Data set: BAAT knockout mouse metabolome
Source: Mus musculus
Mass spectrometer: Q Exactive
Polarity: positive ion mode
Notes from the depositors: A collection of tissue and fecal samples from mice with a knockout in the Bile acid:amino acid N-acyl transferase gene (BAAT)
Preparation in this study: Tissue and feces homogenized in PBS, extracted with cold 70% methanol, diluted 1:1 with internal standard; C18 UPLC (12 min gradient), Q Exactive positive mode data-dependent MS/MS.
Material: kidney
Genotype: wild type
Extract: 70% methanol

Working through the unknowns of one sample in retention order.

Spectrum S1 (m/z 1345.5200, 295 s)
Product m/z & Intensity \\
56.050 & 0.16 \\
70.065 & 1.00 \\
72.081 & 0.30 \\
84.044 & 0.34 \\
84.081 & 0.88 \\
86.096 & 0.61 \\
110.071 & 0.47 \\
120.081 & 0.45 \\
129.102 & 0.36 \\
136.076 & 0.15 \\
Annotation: Small ions: 136.076 C8H10NO+, 129.102 C6H13N2O+, 120.081 C8H10N+, 110.071 C5H8N3+, 86.096 C5H12N+, 84.081 C5H10N+, 84.044 C4H6NO+, 72.081 C4H10N+, 70.065 C4H8N+, 56.050 C3H6N+. Commonly read as 120.081 (phenylalanine immonium), 110.071 (histidine immonium), 86.096 (leucine or isoleucine immonium), though other structures fit. No confident formula. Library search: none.

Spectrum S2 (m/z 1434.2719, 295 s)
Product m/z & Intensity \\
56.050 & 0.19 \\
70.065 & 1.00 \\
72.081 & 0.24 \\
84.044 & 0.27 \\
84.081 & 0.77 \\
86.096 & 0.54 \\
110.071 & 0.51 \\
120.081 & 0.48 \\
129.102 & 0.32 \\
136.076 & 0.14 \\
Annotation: Small ions: 136.076 C8H10NO+, 129.102 C6H13N2O+, 120.081 C8H10N+, 110.071 C5H8N3+, 86.096 C5H12N+, 84.081 C5H10N+, 84.044 C4H6NO+, 72.081 C4H10N+, 70.065 C4H8N+, 56.050 C3H6N+. Commonly read as 120.081 (phenylalanine immonium), 110.071 (histidine immonium), 86.096 (leucine or isoleucine immonium), though other structures fit. No confident formula. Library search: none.

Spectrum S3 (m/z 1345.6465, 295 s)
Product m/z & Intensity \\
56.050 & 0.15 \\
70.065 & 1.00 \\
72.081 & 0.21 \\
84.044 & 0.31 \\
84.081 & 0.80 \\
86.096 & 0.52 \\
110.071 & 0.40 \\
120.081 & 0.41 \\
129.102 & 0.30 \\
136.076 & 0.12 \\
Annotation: Small ions: 136.076 C8H10NO+, 129.102 C6H13N2O+, 120.081 C8H10N+, 110.071 C5H8N3+, 86.096 C5H12N+, 84.081 C5H10N+, 84.044 C4H6NO+, 72.081 C4H10N+, 70.065 C4H8N+, 56.050 C3H6N+. Commonly read as 120.081 (phenylalanine immonium), 110.071 (histidine immonium), 86.096 (leucine or isoleucine immonium), though other structures fit. No confident formula. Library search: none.

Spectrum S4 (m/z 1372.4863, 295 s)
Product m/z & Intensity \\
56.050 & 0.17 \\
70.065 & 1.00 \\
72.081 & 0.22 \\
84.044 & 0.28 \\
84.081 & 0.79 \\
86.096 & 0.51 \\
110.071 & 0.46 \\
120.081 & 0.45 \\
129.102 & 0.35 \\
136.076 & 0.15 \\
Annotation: Small ions: 136.076 C8H10NO+, 129.102 C6H13N2O+, 120.081 C8H10N+, 110.071 C5H8N3+, 86.096 C5H12N+, 84.081 C5H10N+, 84.044 C4H6NO+, 72.081 C4H10N+, 70.065 C4H8N+, 56.050 C3H6N+. Commonly read as 120.081 (phenylalanine immonium), 110.071 (histidine immonium), 86.096 (leucine or isoleucine immonium), though other structures fit. No confident formula. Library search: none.

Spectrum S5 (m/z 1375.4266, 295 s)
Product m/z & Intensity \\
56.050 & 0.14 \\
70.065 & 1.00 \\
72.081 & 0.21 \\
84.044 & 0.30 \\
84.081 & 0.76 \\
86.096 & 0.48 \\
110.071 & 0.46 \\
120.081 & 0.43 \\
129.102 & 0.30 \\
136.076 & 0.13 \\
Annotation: Small ions: 136.076 C8H10NO+, 129.102 C6H13N2O+, 120.081 C8H10N+, 110.071 C5H8N3+, 86.096 C5H12N+, 84.081 C5H10N+, 84.044 C4H6NO+, 72.081 C4H10N+, 70.065 C4H8N+, 56.050 C3H6N+. Commonly read as 120.081 (phenylalanine immonium), 110.071 (histidine immonium), 86.096 (leucine or isoleucine immonium), though other structures fit. No confident formula. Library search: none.

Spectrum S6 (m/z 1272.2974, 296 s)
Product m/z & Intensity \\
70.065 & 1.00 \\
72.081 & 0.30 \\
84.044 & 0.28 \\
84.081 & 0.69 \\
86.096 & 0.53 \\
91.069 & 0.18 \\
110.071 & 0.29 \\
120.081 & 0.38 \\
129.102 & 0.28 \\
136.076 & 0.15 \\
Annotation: Small ions: 136.076 C8H10NO+, 129.102 C6H13N2O+, 120.081 C8H10N+, 110.071 C5H8N3+, 86.096 C5H12N+, 84.081 C5H10N+, 84.044 C4H6NO+, 72.081 C4H10N+, 70.065 C4H8N+. Commonly read as 120.081 (phenylalanine immonium), 110.071 (histidine immonium), 86.096 (leucine or isoleucine immonium), though other structures fit. No confident formula. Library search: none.

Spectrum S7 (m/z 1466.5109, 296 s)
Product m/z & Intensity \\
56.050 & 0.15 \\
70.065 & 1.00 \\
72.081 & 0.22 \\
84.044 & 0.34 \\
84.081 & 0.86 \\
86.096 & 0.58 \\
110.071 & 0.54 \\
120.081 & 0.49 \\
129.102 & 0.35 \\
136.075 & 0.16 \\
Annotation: Small ions: 136.075 C8H10NO+, 129.102 C6H13N2O+, 120.081 C8H10N+, 110.071 C5H8N3+, 86.096 C5H12N+, 84.081 C5H10N+, 84.044 C4H6NO+, 72.081 C4H10N+, 70.065 C4H8N+, 56.050 C3H6N+. Commonly read as 136.075 (tyrosine immonium), 120.081 (phenylalanine immonium), 110.071 (histidine immonium), though other structures fit. No confident formula. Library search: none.

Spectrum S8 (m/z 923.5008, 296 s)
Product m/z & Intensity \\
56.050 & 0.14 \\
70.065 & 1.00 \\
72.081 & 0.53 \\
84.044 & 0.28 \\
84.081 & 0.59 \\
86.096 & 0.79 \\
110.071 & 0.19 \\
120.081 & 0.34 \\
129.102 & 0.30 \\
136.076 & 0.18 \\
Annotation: Small ions: 136.076 C8H10NO+, 129.102 C6H13N2O+, 120.081 C8H10N+, 110.071 C5H8N3+, 86.096 C5H12N+, 84.081 C5H10N+, 84.044 C4H6NO+, 72.081 C4H10N+, 70.065 C4H8N+, 56.050 C3H6N+. Commonly read as 136.076 (tyrosine immonium), 120.081 (phenylalanine immonium), 110.071 (histidine immonium), though other structures fit. No confident formula. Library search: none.

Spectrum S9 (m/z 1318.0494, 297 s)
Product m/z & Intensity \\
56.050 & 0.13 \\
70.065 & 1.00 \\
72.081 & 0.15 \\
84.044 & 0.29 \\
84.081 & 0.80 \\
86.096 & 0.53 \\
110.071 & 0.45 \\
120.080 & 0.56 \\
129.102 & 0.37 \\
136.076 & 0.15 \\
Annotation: Small ions: 136.076 C8H10NO+, 129.102 C6H13N2O+, 120.080 C8H10N+, 110.071 C5H8N3+, 86.096 C5H12N+, 84.081 C5H10N+, 84.044 C4H6NO+, 72.081 C4H10N+, 70.065 C4H8N+, 56.050 C3H6N+. Commonly read as 136.076 (tyrosine immonium), 120.080 (phenylalanine immonium), 110.071 (histidine immonium), though other structures fit. No confident formula. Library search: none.

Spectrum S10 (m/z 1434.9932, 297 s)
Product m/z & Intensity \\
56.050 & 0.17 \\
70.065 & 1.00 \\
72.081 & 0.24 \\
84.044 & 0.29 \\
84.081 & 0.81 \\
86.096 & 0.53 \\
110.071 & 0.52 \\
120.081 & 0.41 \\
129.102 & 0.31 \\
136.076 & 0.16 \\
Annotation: Small ions: 136.076 C8H10NO+, 129.102 C6H13N2O+, 120.081 C8H10N+, 110.071 C5H8N3+, 86.096 C5H12N+, 84.081 C5H10N+, 84.044 C4H6NO+, 72.081 C4H10N+, 70.065 C4H8N+, 56.050 C3H6N+. Commonly read as 136.076 (tyrosine immonium), 120.081 (phenylalanine immonium), 110.071 (histidine immonium), though other structures fit. No confident formula. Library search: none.

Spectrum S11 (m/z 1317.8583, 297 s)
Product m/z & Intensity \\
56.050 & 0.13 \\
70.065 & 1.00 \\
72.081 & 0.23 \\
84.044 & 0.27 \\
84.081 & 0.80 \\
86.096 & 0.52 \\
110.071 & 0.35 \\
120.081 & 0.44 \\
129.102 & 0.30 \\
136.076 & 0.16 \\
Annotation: Small ions: 136.076 C8H10NO+, 129.102 C6H13N2O+, 120.081 C8H10N+, 110.071 C5H8N3+, 86.096 C5H12N+, 84.081 C5H10N+, 84.044 C4H6NO+, 72.081 C4H10N+, 70.065 C4H8N+, 56.050 C3H6N+. Commonly read as 136.076 (tyrosine immonium), 120.081 (phenylalanine immonium), 110.071 (histidine immonium), though other structures fit. No confident formula. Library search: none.

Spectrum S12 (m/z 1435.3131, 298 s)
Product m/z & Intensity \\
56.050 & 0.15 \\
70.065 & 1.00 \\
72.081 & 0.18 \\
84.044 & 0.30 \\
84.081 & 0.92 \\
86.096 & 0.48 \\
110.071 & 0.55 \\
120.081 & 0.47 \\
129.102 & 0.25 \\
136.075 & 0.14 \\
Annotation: Small ions: 136.075 C8H10NO+, 129.102 C6H13N2O+, 120.081 C8H10N+, 110.071 C5H8N3+, 86.096 C5H12N+, 84.081 C5H10N+, 84.044 C4H6NO+, 72.081 C4H10N+, 70.065 C4H8N+, 56.050 C3H6N+. Commonly read as 120.081 (phenylalanine immonium), 110.071 (histidine immonium), 86.096 (leucine or isoleucine immonium), though other structures fit. No confident formula. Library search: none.

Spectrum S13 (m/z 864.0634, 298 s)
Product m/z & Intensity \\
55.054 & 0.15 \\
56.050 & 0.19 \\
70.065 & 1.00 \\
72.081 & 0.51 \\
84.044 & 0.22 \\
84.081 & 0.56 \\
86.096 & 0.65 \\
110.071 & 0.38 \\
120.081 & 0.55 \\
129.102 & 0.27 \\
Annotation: Small ions: 129.102 C6H13N2O+, 120.081 C8H10N+, 110.071 C5H8N3+, 86.096 C5H12N+, 84.081 C5H10N+, 84.044 C4H6NO+, 72.081 C4H10N+, 70.065 C4H8N+, 56.050 C3H6N+, 55.054 C4H7+. Commonly read as 120.081 (phenylalanine immonium), 110.071 (histidine immonium), 86.096 (leucine or isoleucine immonium), though other structures fit. No confident formula. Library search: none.

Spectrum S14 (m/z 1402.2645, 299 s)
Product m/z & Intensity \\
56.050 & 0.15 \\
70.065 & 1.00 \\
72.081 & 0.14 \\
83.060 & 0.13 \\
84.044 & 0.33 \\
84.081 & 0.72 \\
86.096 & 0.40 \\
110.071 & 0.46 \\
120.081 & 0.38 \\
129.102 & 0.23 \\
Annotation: Small ions: 129.102 C6H13N2O+, 120.081 C8H10N+, 110.071 C5H8N3+, 86.096 C5H12N+, 84.081 C5H10N+, 84.044 C4H6NO+, 83.060 C4H7N2+, 72.081 C4H10N+, 70.065 C4H8N+, 56.050 C3H6N+. Commonly read as 120.081 (phenylalanine immonium), 110.071 (histidine immonium), 86.096 (leucine or isoleucine immonium), though other structures fit. No confident formula. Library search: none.

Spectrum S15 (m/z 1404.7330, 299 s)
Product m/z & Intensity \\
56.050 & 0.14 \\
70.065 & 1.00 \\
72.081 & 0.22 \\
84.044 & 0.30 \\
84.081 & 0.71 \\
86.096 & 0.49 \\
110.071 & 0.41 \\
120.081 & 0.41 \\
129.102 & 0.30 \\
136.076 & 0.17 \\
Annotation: Small ions: 136.076 C8H10NO+, 129.102 C6H13N2O+, 120.081 C8H10N+, 110.071 C5H8N3+, 86.096 C5H12N+, 84.081 C5H10N+, 84.044 C4H6NO+, 72.081 C4H10N+, 70.065 C4H8N+, 56.050 C3H6N+. Commonly read as 136.076 (tyrosine immonium), 120.081 (phenylalanine immonium), 110.071 (histidine immonium), though other structures fit. No confident formula. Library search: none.

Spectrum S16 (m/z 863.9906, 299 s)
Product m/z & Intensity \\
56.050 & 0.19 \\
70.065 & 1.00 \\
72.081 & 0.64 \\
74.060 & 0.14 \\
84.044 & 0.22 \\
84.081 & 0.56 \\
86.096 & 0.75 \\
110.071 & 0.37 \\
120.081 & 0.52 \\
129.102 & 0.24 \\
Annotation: Small ions: 129.102 C6H13N2O+, 120.081 C8H10N+, 110.071 C5H8N3+, 86.096 C5H12N+, 84.081 C5H10N+, 84.044 C4H6NO+, 74.060 C3H8NO+, 72.081 C4H10N+, 70.065 C4H8N+, 56.050 C3H6N+. Commonly read as 120.081 (phenylalanine immonium), 110.071 (histidine immonium), 86.096 (leucine or isoleucine immonium), though other structures fit. No confident formula. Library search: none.

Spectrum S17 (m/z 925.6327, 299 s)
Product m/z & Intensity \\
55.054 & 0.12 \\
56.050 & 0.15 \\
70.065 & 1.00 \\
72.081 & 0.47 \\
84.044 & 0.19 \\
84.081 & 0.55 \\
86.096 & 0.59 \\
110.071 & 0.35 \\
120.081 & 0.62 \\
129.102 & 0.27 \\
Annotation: Small ions: 129.102 C6H13N2O+, 120.081 C8H10N+, 110.071 C5H8N3+, 86.096 C5H12N+, 84.081 C5H10N+, 84.044 C4H6NO+, 72.081 C4H10N+, 70.065 C4H8N+, 56.050 C3H6N+, 55.054 C4H7+. Commonly read as 120.081 (phenylalanine immonium), 110.071 (histidine immonium), 86.096 (leucine or isoleucine immonium), though other structures fit. No confident formula. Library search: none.

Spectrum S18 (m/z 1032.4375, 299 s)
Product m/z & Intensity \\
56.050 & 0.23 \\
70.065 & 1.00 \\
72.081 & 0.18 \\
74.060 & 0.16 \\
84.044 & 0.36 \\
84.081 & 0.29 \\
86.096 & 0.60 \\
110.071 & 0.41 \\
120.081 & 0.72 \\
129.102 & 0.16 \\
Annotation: Small ions: 129.102 C6H13N2O+, 120.081 C8H10N+, 110.071 C5H8N3+, 86.096 C5H12N+, 84.081 C5H10N+, 84.044 C4H6NO+, 74.060 C3H8NO+, 72.081 C4H10N+, 70.065 C4H8N+, 56.050 C3H6N+. Commonly read as 120.081 (phenylalanine immonium), 110.071 (histidine immonium), 86.096 (leucine or isoleucine immonium), though other structures fit. No confident formula. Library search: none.

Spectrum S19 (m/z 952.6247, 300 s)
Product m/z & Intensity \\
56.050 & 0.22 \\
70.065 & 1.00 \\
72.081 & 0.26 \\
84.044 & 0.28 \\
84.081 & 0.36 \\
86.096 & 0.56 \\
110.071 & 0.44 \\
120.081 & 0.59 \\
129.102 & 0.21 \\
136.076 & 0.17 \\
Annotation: Small ions: 136.076 C8H10NO+, 129.102 C6H13N2O+, 120.081 C8H10N+, 110.071 C5H8N3+, 86.096 C5H12N+, 84.081 C5H10N+, 84.044 C4H6NO+, 72.081 C4H10N+, 70.065 C4H8N+, 56.050 C3H6N+. Commonly read as 136.076 (tyrosine immonium), 120.081 (phenylalanine immonium), 110.071 (histidine immonium), though other structures fit. No confident formula. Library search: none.

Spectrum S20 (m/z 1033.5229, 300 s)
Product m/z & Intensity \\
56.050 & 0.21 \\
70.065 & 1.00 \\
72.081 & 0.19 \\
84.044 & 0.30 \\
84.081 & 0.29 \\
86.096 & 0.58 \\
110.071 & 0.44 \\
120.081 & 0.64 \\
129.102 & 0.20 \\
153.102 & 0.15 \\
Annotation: Small ions: 153.102 C8H13N2O+, 129.102 C6H13N2O+, 120.081 C8H10N+, 110.071 C5H8N3+, 86.096 C5H12N+, 84.081 C5H10N+, 84.044 C4H6NO+, 72.081 C4H10N+, 70.065 C4H8N+, 56.050 C3H6N+. Commonly read as 120.081 (phenylalanine immonium), 110.071 (histidine immonium), 86.096 (leucine or isoleucine immonium), though other structures fit. No confident formula. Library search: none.

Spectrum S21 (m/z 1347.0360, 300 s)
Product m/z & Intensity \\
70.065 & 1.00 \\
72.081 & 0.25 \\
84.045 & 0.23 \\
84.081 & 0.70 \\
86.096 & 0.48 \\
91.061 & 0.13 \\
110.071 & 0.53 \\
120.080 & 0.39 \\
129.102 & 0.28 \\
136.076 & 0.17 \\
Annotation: Small ions: 129.102 C6H13N2O+, 120.080 C8H10N+, 110.071 C5H8N3+, 86.096 C5H12N+, 84.081 C5H10N+, 84.045 C4H6NO+, 72.081 C4H10N+, 70.065 C4H8N+. Commonly read as 120.080 (phenylalanine immonium), 110.071 (histidine immonium), 86.096 (leucine or isoleucine immonium), though other structures fit. No confident formula. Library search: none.

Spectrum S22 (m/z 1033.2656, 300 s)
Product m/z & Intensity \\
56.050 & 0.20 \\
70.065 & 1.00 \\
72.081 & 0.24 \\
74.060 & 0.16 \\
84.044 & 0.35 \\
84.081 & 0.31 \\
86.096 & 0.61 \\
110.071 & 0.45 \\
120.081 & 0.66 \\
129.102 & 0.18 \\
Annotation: Small ions: 129.102 C6H13N2O+, 120.081 C8H10N+, 110.071 C5H8N3+, 86.096 C5H12N+, 84.081 C5H10N+, 84.044 C4H6NO+, 74.060 C3H8NO+, 72.081 C4H10N+, 70.065 C4H8N+, 56.050 C3H6N+. Commonly read as 120.081 (phenylalanine immonium), 110.071 (histidine immonium), 86.096 (leucine or isoleucine immonium), though other structures fit. No confident formula. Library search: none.

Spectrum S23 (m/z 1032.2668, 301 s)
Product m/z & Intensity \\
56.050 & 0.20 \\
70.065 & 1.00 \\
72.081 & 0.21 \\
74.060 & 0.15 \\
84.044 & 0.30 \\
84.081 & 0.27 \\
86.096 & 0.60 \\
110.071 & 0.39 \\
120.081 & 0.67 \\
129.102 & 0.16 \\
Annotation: Small ions: 129.102 C6H13N2O+, 120.081 C8H10N+, 110.071 C5H8N3+, 86.096 C5H12N+, 84.081 C5H10N+, 84.044 C4H6NO+, 74.060 C3H8NO+, 72.081 C4H10N+, 70.065 C4H8N+, 56.050 C3H6N+. Commonly read as 120.081 (phenylalanine immonium), 110.071 (histidine immonium), 86.096 (leucine or isoleucine immonium), though other structures fit. No confident formula. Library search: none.

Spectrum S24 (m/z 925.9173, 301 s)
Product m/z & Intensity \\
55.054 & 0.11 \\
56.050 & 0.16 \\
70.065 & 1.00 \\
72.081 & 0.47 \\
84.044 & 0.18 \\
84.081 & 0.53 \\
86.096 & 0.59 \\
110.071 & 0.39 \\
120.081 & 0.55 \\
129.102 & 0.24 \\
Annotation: Small ions: 129.102 C6H13N2O+, 120.081 C8H10N+, 110.071 C5H8N3+, 86.096 C5H12N+, 84.081 C5H10N+, 84.044 C4H6NO+, 72.081 C4H10N+, 70.065 C4H8N+, 56.050 C3H6N+, 55.054 C4H7+. Commonly read as 120.081 (phenylalanine immonium), 110.071 (histidine immonium), 86.096 (leucine or isoleucine immonium), though other structures fit. No confident formula. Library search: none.

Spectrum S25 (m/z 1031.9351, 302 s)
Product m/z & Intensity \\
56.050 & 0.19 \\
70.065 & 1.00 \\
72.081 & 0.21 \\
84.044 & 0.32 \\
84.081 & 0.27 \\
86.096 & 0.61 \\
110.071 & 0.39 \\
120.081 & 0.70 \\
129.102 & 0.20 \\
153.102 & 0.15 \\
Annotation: Small ions: 153.102 C8H13N2O+, 129.102 C6H13N2O+, 120.081 C8H10N+, 110.071 C5H8N3+, 86.096 C5H12N+, 84.081 C5H10N+, 84.044 C4H6NO+, 72.081 C4H10N+, 70.065 C4H8N+, 56.050 C3H6N+. Commonly read as 120.081 (phenylalanine immonium), 110.071 (histidine immonium), 86.096 (leucine or isoleucine immonium), though other structures fit. No confident formula. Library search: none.

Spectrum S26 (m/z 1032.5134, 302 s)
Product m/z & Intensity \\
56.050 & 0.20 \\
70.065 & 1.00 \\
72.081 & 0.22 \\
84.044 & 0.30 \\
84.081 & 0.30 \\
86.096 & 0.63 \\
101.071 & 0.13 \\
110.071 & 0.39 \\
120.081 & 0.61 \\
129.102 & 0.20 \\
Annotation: Best ion formula, uncertain: C52H83NNaO14S2+. Another ion of the same compound would help confirm this.
Peaks:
  120.081 = C8H10N+
  86.096 = C5H12N+
  84.081 = C5H10N+
  84.044 = C4H6NO+
  72.081 = C4H10N+
  70.065 = C4H8N+
  56.050 = C3H6N+

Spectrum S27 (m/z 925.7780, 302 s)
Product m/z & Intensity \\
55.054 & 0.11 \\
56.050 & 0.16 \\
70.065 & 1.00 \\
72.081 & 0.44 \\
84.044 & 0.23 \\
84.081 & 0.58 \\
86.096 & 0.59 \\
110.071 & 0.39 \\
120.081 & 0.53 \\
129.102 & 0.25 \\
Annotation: Small ions: 129.102 C6H13N2O+, 120.081 C8H10N+, 110.071 C5H8N3+, 86.096 C5H12N+, 84.081 C5H10N+, 84.044 C4H6NO+, 72.081 C4H10N+, 70.065 C4H8N+, 56.050 C3H6N+, 55.054 C4H7+. Commonly read as 120.081 (phenylalanine immonium), 110.071 (histidine immonium), 86.096 (leucine or isoleucine immonium), though other structures fit. No confident formula. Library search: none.

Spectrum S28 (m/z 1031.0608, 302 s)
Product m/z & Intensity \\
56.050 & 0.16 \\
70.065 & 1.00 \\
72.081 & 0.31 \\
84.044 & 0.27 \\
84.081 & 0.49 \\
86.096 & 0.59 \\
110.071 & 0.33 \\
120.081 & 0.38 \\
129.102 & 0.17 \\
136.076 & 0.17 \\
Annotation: Small ions: 136.076 C8H10NO+, 129.102 C6H13N2O+, 120.081 C8H10N+, 110.071 C5H8N3+, 86.096 C5H12N+, 84.081 C5H10N+, 84.044 C4H6NO+, 72.081 C4H10N+, 70.065 C4H8N+, 56.050 C3H6N+. Commonly read as 136.076 (tyrosine immonium), 120.081 (phenylalanine immonium), 110.071 (histidine immonium), though other structures fit. No confident formula. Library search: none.

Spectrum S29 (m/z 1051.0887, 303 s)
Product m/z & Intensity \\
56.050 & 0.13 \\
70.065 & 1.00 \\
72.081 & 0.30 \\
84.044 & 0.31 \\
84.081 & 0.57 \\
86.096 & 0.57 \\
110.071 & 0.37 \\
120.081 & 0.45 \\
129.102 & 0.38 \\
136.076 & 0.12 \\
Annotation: Small ions: 136.076 C8H10NO+, 129.102 C6H13N2O+, 120.081 C8H10N+, 110.071 C5H8N3+, 86.096 C5H12N+, 84.081 C5H10N+, 84.044 C4H6NO+, 72.081 C4H10N+, 70.065 C4H8N+, 56.050 C3H6N+. Commonly read as 120.081 (phenylalanine immonium), 110.071 (histidine immonium), 86.096 (leucine or isoleucine immonium), though other structures fit. No confident formula. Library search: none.

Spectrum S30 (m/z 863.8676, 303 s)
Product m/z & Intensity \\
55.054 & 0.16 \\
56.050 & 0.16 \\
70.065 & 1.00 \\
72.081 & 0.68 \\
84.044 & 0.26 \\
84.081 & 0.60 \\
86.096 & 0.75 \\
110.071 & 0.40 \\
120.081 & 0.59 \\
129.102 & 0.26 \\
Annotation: Small ions: 129.102 C6H13N2O+, 120.081 C8H10N+, 110.071 C5H8N3+, 86.096 C5H12N+, 84.081 C5H10N+, 84.044 C4H6NO+, 72.081 C4H10N+, 70.065 C4H8N+, 56.050 C3H6N+, 55.054 C4H7+. Commonly read as 120.081 (phenylalanine immonium), 110.071 (histidine immonium), 86.096 (leucine or isoleucine immonium), though other structures fit. No confident formula. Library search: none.

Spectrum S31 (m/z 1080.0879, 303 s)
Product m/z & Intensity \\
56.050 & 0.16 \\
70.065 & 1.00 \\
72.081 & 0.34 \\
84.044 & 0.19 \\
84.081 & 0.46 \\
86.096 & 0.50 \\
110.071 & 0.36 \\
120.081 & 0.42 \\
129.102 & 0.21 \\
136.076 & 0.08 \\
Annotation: Small ions: 136.076 C8H10NO+, 129.102 C6H13N2O+, 120.081 C8H10N+, 110.071 C5H8N3+, 86.096 C5H12N+, 84.081 C5H10N+, 84.044 C4H6NO+, 72.081 C4H10N+, 70.065 C4H8N+, 56.050 C3H6N+. Commonly read as 120.081 (phenylalanine immonium), 110.071 (histidine immonium), 86.096 (leucine or isoleucine immonium), though other structures fit. No confident formula. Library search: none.

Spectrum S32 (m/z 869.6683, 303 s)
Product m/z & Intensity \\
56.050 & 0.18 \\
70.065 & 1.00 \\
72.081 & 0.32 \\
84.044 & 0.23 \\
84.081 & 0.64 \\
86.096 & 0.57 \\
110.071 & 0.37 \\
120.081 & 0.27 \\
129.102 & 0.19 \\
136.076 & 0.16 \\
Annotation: Small ions: 136.076 C8H10NO+, 129.102 C6H13N2O+, 120.081 C8H10N+, 110.071 C5H8N3+, 86.096 C5H12N+, 84.081 C5H10N+, 84.044 C4H6NO+, 72.081 C4H10N+, 70.065 C4H8N+, 56.050 C3H6N+. Commonly read as 136.076 (tyrosine immonium), 120.081 (phenylalanine immonium), 110.071 (histidine immonium), though other structures fit. No confident formula. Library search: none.

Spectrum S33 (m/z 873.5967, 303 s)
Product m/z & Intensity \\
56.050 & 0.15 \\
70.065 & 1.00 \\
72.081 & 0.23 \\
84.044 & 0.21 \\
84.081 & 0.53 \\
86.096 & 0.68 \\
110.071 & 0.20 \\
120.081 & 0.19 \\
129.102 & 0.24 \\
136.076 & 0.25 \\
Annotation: Small ions: 136.076 C8H10NO+, 129.102 C6H13N2O+, 120.081 C8H10N+, 110.071 C5H8N3+, 86.096 C5H12N+, 84.081 C5H10N+, 84.044 C4H6NO+, 72.081 C4H10N+, 70.065 C4H8N+, 56.050 C3H6N+. Commonly read as 136.076 (tyrosine immonium), 120.081 (phenylalanine immonium), 110.071 (histidine immonium), though other structures fit. No confident formula. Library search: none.

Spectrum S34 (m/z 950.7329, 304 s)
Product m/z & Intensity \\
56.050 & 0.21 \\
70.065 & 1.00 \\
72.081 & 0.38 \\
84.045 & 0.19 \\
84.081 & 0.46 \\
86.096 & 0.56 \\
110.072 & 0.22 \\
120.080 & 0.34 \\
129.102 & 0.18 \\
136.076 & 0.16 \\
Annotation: Small ions: 136.076 C8H10NO+, 129.102 C6H13N2O+, 120.080 C8H10N+, 110.072 C5H8N3+, 86.096 C5H12N+, 84.081 C5H10N+, 84.045 C4H6NO+, 72.081 C4H10N+, 70.065 C4H8N+, 56.050 C3H6N+. Commonly read as 136.076 (tyrosine immonium), 120.080 (phenylalanine immonium), 110.072 (histidine immonium), though other structures fit. No confident formula. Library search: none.
